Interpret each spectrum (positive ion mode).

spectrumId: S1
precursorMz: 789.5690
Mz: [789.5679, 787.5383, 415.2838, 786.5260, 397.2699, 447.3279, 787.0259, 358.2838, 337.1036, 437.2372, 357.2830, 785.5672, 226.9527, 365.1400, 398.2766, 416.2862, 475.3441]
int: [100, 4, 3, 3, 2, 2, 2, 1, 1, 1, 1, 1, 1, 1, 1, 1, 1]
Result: C48H78NaO7+; most likely C48H78O7 as [M+Na]+. No structure assigned. This scan alone may not settle the call. RT 542 s.
Peak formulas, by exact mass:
- 357.2830 = C24H37O2+
- 437.2372 = C27H33O5+
- 789.5679 = C48H78NaO7+ (precursor)
Chance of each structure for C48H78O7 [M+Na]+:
- CC(CCC(=O)O)C1CCC2C3C(O)CC4CC(OC(=O)CCC(C)C5CCC6C7CCC8CC(O)CCC8(C)C7CC(O)C56C)CCC4(C)C3CCC12C, p=12%
- CC(CCC(=O)OC1CCC2(C)C(CCC3C2CC(O)C2(C)C(C(C)CCC(=O)O)CCC32)C1)C1CCC2C3CCC4CC(O)CCC4(C)C3CC(O)C12C, p=5%
- CC(CCC(=O)OC1CCC2(C)C(C1)CC(O)C1C2CCC2(C)C(C(C)CCC(=O)O)CCC12)C1CCC2C3C(O)CC4CC(O)CCC4(C)C3CCC12C, p=4%
- CC(CCC(=O)OC1CC2CC(O)CCC2(C)C2CCC3(C)C(C(C)CCC(=O)O)CCC3C12)C1CCC2C3C(O)CC4CC(O)CCC4(C)C3CCC12C, p=4%
- other, p=75%

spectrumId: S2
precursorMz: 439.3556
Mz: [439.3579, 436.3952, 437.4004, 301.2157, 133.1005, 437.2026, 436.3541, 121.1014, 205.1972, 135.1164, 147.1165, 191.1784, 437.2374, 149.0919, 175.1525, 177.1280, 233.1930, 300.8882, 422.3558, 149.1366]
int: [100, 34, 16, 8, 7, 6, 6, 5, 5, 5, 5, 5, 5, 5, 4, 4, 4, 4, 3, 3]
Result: Best ion formula, uncertain: C30H47O2+. This scan alone may not settle the call. RT 544 s.

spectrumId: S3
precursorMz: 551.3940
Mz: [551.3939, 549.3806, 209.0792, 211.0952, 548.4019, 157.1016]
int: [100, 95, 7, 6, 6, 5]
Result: Best ion formula, uncertain: C30H56NaO7+. RT 546 s.

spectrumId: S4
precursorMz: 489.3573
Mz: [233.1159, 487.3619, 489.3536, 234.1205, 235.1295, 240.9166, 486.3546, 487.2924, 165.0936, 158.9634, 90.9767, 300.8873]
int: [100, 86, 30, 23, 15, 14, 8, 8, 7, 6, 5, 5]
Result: Ion formula C28H50NaO5+; adduct and structure open. This scan alone may not settle the call. RT 553 s.

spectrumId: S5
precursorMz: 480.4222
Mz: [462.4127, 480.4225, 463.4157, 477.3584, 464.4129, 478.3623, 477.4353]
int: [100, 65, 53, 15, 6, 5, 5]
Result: Best ion formula, uncertain: C33H54NO+. RT 565 s.
Peak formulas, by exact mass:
- 462.4127 = C33H52N+
- 480.4225 = C33H54NO+ (precursor)

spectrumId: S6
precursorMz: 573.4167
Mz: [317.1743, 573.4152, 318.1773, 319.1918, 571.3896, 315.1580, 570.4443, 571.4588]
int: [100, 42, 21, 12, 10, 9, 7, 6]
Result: C33H58NaO6+; most likely C33H58O6 as [M+Na]+. No structure assigned. RT 578 s.
Peak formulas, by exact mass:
- 317.1743 = C17H26NaO4+
- 573.4152 = C33H58NaO6+ (precursor)

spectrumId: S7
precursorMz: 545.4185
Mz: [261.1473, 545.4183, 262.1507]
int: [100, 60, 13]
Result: C32H58NaO5+; most likely C32H58O5 as [M+Na]+. No structure assigned. RT 591 s.
Chance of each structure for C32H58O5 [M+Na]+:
- CCCCCCCCCCCCCCCCCC(=O)OC1CCC(C)C23OC(C)C(CC(O)C12C)C3O (in silico), p=4%
- CCCCCCCCCCCCCCCCCC(=O)OC1CCC(O)C2CC(=O)OC(C)CCCCC12 (in silico), p=3%
- CCCCCCCCCCCCCCCCCOC1OC2OC3(C)CCC4C(C)CCC(C1C)C24OO3 (in silico), p=3%
- other, p=90%

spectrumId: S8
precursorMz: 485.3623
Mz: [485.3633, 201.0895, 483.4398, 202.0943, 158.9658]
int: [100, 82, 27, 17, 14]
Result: Best ion formula, uncertain: C31H49O4+. This scan alone may not settle the call. RT 597 s.
Peak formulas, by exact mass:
- 201.0895 = C13H13O2+
- 485.3633 = C31H49O4+ (precursor)

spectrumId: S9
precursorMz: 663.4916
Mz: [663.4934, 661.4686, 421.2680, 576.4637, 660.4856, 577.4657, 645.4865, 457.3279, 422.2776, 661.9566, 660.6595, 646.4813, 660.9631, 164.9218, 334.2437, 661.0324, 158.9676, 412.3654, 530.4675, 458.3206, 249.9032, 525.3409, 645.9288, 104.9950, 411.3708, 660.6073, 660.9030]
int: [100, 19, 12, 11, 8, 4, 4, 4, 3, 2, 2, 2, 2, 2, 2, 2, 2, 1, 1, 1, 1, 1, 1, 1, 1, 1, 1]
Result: Ion formula C36H68N2NaO7+; adduct and structure open. This scan alone may not settle the call. RT 607 s.

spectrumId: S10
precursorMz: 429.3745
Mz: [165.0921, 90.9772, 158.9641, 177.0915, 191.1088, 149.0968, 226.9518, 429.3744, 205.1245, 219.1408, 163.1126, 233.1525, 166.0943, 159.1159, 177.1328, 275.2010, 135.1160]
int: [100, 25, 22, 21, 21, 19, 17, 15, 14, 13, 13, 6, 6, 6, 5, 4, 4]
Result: C29H49O2+; most likely C29H48O2 as [M+H]+. No structure assigned. Likely class: Prenol lipids. This scan alone may not settle the call. RT 610 s.
Peak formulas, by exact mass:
- 135.1160 = C10H15+
- 149.0968 = C10H13O+
- 159.1159 = C12H15+
- 163.1126 = C11H15O+
- 165.0921 = C10H13O2+
- 177.0915 = C11H13O2+
- 191.1088 = C12H15O2+
- 205.1245 = C13H17O2+
- 233.1525 = C15H21O2+
- 275.2010 = C18H27O2+
- 429.3744 = C29H49O2+ (precursor)
Chance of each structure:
- Cc1c(C)c2c(c(C)c1O)CCC(C)(C=CCC(C)CCCC(C)CCCC(C)C)O2 as [M+H]+, p=11%
- Cc1c(C)c2c(c(C)c1O)CCC(C)(CCCC(C)CCCC(C)CCCC(C)(C)O)O2 as [M+H-H2O]+, p=6%
- 13-hydroxy-alpha-tocopherol, Cc1c(C)c2c(c(C)c1O)CCC(C)(CCCC(C)CCCC(C)CCCC(C)CO)O2 as [M+H-H2O]+, p=3%
- other, p=80%

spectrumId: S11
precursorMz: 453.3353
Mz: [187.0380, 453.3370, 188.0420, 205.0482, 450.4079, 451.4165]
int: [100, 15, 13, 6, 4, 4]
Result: Best ion formula, uncertain: C28H46NaO3+. RT 610 s.

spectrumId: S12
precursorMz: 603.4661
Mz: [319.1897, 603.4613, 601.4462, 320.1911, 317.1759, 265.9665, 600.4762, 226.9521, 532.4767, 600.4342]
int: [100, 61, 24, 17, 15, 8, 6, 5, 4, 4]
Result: Best ion formula, uncertain: C35H64NaO6+. RT 617 s.

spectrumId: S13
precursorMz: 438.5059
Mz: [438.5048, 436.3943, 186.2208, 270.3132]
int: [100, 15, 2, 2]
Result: Best ion formula, uncertain: C30H64N+. This scan alone may not settle the call. RT 628 s.

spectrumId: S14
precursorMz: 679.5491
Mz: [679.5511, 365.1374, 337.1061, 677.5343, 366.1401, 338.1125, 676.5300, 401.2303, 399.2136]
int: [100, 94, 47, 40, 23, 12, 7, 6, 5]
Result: Candidate ion formulas, none certain: C39H76NaO7+ (70% of fragment height). RT 629 s.

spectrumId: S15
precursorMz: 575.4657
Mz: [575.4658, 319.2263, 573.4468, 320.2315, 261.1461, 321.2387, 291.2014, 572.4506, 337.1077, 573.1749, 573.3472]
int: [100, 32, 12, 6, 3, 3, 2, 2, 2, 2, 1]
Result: Best ion formula, uncertain: C34H64NaO5+. RT 630 s.
Peak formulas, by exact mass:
- 319.2263 = C18H32NaO3+
- 321.2387 = C18H34NaO3+
- 575.4658 = C34H64NaO5+ (precursor)

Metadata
Organism: Homo sapiens
Instrument: impact
This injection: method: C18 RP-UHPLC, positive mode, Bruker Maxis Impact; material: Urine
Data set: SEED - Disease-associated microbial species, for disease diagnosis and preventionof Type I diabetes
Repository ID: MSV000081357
